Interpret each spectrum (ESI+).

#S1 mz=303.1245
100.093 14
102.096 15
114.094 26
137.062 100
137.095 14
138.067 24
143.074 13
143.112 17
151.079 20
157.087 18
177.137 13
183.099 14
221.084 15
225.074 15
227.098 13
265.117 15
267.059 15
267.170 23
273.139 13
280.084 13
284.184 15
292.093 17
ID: Tentative composition C17H19O5+. This scan alone may not settle the call. Much of the strong signal is not assigned to this ion. Observed at 75 s.

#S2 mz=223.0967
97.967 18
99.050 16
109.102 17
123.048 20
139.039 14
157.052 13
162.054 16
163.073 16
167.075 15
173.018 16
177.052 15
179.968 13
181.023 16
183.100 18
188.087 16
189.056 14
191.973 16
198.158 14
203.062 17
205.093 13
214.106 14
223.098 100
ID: Tentative composition C12H15O4+. This scan alone may not settle the call. Much of the strong signal is not assigned to this ion. Observed at 74 s.

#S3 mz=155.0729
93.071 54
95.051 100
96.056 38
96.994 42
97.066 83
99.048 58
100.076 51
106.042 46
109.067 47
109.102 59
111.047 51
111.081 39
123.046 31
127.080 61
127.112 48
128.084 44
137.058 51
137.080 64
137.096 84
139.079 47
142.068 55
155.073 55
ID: Tentative composition C8H11O3+. This scan alone may not settle the call. Observed at 87 s.

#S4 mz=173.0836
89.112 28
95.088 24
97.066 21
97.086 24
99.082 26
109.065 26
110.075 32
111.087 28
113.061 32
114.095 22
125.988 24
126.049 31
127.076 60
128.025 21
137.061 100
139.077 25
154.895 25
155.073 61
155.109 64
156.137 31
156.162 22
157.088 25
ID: Tentative composition C8H13O4+. Observed at 82 s.

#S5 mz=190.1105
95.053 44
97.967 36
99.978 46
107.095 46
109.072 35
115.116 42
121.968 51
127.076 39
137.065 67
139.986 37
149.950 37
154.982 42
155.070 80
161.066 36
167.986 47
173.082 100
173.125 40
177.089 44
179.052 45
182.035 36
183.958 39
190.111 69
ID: Tentative composition C8H16NO4+. This scan alone may not settle the call. Much of the strong signal is not assigned to this ion. Observed at 83 s.

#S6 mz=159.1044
88.932 7
95.085 12
96.095 4
97.067 40 C6H9O+ loss of C2H6O2
98.073 7
101.062 7 C5H9O2+ loss of C3H6O
103.036 5
113.099 13 C7H13O+ loss of CH2O2
116.975 8
123.085 13
125.007 7
128.956 6
131.980 5
135.965 8
139.962 5
141.051 6
141.093 100 C8H13O2+ loss of H2O
142.068 6
142.094 15
142.110 7
146.025 9
159.105 18
ID: C8H15O3+; most likely C8H14O3 as [M+H]+. No structure assigned. This scan alone may not settle the call. (p = 0.80). Observed at 83 s.

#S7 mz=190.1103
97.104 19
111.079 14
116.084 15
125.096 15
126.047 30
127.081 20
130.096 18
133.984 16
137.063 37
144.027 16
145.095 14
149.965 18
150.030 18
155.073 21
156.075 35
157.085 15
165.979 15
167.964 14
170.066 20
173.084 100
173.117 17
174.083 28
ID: Tentative composition C8H16NO4+. This scan alone may not settle the call. Much of the strong signal is not assigned to this ion. Observed at 85 s.

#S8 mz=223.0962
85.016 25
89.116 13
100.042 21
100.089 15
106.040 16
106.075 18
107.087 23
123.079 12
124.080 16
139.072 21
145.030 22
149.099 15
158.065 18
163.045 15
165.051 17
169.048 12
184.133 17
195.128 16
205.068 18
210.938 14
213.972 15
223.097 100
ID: Tentative composition C12H15O4+. This scan alone may not settle the call. Much of the strong signal is not assigned to this ion. Observed at 83 s.

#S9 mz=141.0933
79.055 15 C6H7+ loss of C2H6O2
83.089 19
95.089 52
96.087 5
97.066 100 C6H9O+ loss of C2H4O
100.022 10
103.060 13
108.952 12
110.874 4
113.096 32 C7H13O+ loss of CO
116.962 10
121.998 13
123.035 9
123.050 15
123.083 20 C8H11O+ loss of H2O
124.117 20
125.094 5
139.054 8
141.093 95 precursor
ID: Composition C8H13O2+; not identified further. This scan alone may not settle the call. (p = 0.95). Observed at 84 s.

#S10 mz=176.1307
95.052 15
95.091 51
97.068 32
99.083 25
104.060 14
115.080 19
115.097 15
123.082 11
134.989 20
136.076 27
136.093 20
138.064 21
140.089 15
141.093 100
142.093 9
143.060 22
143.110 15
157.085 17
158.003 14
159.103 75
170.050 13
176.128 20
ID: Tentative composition C8H18NO3+. Much of the strong signal is not assigned to this ion. Observed at 78 s.

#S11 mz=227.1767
88.113 5 C5H14N+
105.038 5
105.078 6
111.043 4
113.938 6
114.093 100 C6H12NO+
115.095 20
125.098 5 C8H13O+
127.080 5
139.112 8 C9H15O+ loss of C3H8N2O
142.924 6
143.107 5 C8H15O2+ loss of C4H8N2
149.063 30
149.104 5
149.136 4
153.055 5
162.084 5
209.159 20
211.100 21
211.135 6
216.096 5
217.079 6
ID: Tentative composition C12H23N2O2+. (p = 0.57). Observed at 71 s.

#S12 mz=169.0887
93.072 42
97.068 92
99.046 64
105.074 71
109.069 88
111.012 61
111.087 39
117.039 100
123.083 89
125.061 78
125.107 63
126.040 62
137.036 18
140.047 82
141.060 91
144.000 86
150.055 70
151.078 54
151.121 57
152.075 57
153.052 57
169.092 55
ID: Tentative composition C9H13O3+. This scan alone may not settle the call. Much of the strong signal is not assigned to this ion. Observed at 71 s.

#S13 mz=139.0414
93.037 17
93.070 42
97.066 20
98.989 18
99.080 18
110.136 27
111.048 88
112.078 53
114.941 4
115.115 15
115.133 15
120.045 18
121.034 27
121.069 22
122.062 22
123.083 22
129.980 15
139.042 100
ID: Precursor loses CH2O2 to 93.037. Observed at 73 s.

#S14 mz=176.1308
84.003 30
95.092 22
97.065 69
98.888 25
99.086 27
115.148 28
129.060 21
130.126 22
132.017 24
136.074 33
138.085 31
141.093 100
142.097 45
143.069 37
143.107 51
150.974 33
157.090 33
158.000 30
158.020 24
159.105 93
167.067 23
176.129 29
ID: Tentative composition C8H18NO3+. Much of the strong signal is not assigned to this ion. Observed at 75 s.

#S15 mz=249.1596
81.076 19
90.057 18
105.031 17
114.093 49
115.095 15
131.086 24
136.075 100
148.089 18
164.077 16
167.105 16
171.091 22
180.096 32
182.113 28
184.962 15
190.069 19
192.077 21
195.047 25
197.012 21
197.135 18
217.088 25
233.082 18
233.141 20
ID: Tentative composition C12H22N2NaO2+. Another ion of the same compound would help confirm this. Observed at 70 s.

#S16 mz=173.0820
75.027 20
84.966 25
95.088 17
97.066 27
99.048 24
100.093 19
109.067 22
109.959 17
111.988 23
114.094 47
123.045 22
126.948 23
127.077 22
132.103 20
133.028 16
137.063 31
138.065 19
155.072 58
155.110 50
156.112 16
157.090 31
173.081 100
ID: Composition C8H13O4+; not identified further. Much of the strong signal is not assigned to this ion. Observed at 70 s.

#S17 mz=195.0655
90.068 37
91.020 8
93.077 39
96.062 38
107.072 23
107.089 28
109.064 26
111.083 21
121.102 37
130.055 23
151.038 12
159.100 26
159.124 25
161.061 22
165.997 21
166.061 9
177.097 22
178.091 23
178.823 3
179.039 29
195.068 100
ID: Precursor loses C3H2O3 to 109.064. Small ions: 111.083 C7H11O+. Observed at 86 s.

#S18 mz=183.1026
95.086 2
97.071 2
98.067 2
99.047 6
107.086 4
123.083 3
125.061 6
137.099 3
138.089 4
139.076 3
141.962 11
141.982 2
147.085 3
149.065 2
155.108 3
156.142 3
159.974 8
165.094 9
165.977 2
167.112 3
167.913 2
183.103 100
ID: Tentative composition C10H15O3+. Observed at 70 s.

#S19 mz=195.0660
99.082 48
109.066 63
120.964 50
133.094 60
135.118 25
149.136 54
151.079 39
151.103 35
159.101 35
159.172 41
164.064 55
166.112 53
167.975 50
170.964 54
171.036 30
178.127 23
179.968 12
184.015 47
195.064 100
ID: Tentative composition C8H12NaO4+. Another ion of the same compound would help confirm this. Much of the strong signal is not assigned to this ion. Observed at 79 s.

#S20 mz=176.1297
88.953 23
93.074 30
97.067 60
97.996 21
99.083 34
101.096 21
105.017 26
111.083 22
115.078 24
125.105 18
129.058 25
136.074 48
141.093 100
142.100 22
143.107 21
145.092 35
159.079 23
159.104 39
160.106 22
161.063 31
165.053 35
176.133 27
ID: Composition C8H18NO3+; not identified further. Much of the strong signal is not assigned to this ion. Observed at 70 s.

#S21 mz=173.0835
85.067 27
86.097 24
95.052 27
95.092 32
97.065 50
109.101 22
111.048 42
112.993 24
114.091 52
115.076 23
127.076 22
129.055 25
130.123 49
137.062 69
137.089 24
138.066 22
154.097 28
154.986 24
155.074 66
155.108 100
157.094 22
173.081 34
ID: Precursor loses H2O to 155.074, 2 H2O to 137.062. Small ions: 95.052 C6H7O+, 86.097 C5H12N+, 85.067 C5H9O+. Often a marker: 86.097 (leucine or isoleucine immonium); isomers are possible. Observed at 80 s.

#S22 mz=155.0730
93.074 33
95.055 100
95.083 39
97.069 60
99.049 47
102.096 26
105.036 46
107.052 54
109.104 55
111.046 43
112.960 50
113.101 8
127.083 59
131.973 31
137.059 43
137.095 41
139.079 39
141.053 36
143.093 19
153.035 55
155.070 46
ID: Tentative composition C8H11O3+. This scan alone may not settle the call. Much of the strong signal is not assigned to this ion. Observed at 86 s.

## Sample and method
Sample origin: Homo sapiens
Instrument: maXis
Preparation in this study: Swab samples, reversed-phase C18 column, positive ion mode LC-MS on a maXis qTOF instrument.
Run details: method: C18 column, positive mode, maXis; material: skin swab, hand
Dataset: Surferbiome Morocco
